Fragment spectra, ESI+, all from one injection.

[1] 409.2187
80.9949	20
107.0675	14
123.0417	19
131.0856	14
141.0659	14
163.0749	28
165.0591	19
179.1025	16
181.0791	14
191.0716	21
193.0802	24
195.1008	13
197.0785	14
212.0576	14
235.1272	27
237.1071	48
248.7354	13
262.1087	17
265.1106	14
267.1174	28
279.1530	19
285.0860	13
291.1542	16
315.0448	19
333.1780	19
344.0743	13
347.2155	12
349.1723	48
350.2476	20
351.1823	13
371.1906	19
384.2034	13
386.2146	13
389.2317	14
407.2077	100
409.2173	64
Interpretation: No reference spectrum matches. Formula: undetermined. Low-mass fragments fit 141.0659 C6H9N2O2+, 131.0856 C10H11+. tR 13.5 min.

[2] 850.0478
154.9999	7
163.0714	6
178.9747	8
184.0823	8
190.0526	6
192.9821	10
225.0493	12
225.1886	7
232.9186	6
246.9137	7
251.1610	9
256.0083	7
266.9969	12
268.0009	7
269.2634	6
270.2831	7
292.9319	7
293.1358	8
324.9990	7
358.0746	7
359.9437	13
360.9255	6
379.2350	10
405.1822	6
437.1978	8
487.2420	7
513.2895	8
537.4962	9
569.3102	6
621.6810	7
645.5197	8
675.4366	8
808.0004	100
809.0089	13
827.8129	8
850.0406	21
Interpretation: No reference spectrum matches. Formula: undetermined. Precursor loses C3H6 to 808.0004. tR 12.9 min.

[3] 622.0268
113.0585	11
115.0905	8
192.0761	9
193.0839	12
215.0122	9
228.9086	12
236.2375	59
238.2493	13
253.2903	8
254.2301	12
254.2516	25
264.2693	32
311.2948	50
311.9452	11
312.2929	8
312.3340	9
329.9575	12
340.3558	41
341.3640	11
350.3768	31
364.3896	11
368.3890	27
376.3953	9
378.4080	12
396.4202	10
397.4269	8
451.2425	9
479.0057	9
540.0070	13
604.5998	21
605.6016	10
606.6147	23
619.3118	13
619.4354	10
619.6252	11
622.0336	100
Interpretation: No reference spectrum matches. Formula: undetermined. tR 13.3 min.

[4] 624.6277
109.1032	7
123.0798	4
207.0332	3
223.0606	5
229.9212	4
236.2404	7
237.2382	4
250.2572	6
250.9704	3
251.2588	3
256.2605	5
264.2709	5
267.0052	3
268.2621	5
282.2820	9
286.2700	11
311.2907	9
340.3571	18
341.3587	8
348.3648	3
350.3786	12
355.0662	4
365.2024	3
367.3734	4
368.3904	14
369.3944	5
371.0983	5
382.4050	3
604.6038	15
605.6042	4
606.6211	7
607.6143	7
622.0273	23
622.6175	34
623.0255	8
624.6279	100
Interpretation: Best ion formula, uncertain: C40H82NO3+. tR 13.6 min.

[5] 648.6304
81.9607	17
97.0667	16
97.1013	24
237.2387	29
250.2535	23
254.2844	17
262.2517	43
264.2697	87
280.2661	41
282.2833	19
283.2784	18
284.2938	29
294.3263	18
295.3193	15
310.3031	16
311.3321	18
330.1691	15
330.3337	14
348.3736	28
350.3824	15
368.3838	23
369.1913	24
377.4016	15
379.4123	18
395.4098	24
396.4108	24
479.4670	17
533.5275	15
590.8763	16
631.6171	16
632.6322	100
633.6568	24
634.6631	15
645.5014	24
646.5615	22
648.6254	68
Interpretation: Best ion formula, uncertain: C42H82NO3+. tR 12.8 min.

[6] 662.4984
83.0861	5	C6H11+
90.9769	4
97.0994	3
119.0345	5	C5H3N4+
123.0784	3
136.0624	100	C5H6N5+
137.0651	8
221.1077	4
250.2531	10	C17H32N+
251.1161	3
262.2496	6	C13H32N3O2+
264.2657	12
266.2911	4
268.2560	6
278.2825	6	C19H36N+
280.2657	5
282.2770	10
284.2969	4
285.3030	3
294.3182	3
296.2898	4
297.9934	3
298.2796	5
311.2942	5	C20H39O2+
363.2105	3
376.3893	3
382.4057	7	C25H52NO+
646.6424	3
659.3105	4
659.4202	5
659.6529	7
660.6215	3
662.5003	46	precursor
Interpretation: Best ion formula, uncertain: C40H64N5O3+. A better scan would help confirm this. tR 12.6 min.
Ranked candidates for C40H63N5O3 [M+H]+: adenosylhopane, CC(CCC1OC(n2cnc3c(N)ncnc32)C(O)C1O)C1CCC2(C)C1CCC1(C)C2CCC2C3(C)CCCC(C)(C)C3CCC21C (24%); not listed (76%)

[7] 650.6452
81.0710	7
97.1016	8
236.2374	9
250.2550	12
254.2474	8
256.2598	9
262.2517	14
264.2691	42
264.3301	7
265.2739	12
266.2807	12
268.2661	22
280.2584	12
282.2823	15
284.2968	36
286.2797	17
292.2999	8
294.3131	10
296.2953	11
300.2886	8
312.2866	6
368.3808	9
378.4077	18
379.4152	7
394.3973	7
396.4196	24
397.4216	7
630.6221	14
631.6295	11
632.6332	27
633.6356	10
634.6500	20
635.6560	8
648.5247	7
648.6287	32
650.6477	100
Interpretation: Probably Cer 42:1;O2, C42H83NO3, as [M+H]+. tR 13.3 min.

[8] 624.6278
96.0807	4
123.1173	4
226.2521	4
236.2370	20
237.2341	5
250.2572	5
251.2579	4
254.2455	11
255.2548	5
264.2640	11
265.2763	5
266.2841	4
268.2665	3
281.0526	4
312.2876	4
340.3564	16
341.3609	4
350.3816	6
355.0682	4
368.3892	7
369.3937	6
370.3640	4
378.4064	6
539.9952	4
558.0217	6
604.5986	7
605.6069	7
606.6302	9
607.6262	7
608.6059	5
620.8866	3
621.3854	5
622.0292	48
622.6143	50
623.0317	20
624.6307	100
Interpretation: Best ion formula, uncertain: C40H82NO3+. tR 13.0 min.

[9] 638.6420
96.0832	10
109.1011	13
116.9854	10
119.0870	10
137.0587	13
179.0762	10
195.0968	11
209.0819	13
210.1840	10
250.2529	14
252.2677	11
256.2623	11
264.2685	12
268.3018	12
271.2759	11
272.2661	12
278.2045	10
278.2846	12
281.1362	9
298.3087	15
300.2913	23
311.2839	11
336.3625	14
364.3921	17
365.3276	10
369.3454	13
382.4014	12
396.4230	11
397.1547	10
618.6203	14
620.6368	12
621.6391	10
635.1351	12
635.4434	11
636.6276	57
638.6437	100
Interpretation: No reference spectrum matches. Formula: undetermined. Low-mass fragments fit 109.1011 C8H13+. tR 12.7 min.

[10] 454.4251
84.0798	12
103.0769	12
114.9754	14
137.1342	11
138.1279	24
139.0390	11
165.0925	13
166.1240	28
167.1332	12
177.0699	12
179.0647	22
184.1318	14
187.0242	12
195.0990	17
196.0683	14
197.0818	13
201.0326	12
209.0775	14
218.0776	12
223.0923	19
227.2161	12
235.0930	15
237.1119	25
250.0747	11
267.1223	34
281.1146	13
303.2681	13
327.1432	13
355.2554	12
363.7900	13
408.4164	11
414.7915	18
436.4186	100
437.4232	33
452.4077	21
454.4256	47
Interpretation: Best ion formula, uncertain: C28H56NO3+. tR 13.4 min.

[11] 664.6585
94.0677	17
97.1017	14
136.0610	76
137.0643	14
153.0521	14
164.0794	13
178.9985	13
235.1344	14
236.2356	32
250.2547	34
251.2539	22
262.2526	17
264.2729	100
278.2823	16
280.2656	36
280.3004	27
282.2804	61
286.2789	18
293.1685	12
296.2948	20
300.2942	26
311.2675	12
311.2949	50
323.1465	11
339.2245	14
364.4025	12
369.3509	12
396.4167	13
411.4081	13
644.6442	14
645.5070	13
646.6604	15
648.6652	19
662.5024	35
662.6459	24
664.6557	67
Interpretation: Best ion formula, uncertain: C43H86NO3+. tR 12.9 min.

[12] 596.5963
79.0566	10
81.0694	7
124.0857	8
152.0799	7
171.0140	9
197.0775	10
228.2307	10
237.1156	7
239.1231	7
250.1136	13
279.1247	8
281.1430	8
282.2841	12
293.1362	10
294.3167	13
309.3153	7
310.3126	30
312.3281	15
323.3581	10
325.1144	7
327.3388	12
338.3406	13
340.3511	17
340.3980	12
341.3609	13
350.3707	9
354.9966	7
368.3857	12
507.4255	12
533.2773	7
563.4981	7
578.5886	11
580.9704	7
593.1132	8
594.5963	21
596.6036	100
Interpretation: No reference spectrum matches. Formula: undetermined. Low-mass fragments fit 81.0694 C6H9+. tR 13.4 min.

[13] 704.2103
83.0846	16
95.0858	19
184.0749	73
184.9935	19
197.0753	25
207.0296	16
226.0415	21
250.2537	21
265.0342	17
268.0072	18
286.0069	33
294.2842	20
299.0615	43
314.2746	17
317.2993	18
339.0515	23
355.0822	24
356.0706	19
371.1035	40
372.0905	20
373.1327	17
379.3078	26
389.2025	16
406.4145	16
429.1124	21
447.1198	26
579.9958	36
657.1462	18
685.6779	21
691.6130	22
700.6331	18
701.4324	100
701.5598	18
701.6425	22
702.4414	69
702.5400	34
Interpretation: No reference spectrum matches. Formula: undetermined. Low-mass fragments fit 95.0858 C7H11+, 83.0846 C6H11+. tR 12.7 min.

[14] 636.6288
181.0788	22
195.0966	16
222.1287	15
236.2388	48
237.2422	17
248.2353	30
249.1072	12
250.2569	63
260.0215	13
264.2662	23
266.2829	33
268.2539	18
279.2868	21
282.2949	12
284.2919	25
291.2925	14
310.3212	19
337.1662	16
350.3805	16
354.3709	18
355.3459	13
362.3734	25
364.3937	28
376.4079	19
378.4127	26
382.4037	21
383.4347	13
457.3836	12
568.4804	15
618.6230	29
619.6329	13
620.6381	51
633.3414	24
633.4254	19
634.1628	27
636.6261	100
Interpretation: Best ion formula, uncertain: C41H82NO3+. tR 12.7 min.

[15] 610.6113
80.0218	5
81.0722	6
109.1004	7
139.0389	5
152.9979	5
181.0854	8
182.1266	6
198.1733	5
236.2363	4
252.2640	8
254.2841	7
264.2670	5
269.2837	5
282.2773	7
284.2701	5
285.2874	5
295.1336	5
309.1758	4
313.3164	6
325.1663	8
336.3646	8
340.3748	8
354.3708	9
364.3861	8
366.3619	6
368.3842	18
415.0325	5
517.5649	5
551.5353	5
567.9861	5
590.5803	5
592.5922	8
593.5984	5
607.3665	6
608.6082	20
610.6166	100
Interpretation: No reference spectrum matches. Formula: undetermined. Precursor loses C3H9N to 551.5353. Low-mass fragments fit 139.0389 C7H7O3+, 109.1004 C8H13+. tR 12.7 min.

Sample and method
Acquired on: maXis 4G
Study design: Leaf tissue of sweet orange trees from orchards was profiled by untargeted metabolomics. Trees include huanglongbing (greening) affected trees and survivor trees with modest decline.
Run type: blank
Method: maXis 4G LC-MS
Data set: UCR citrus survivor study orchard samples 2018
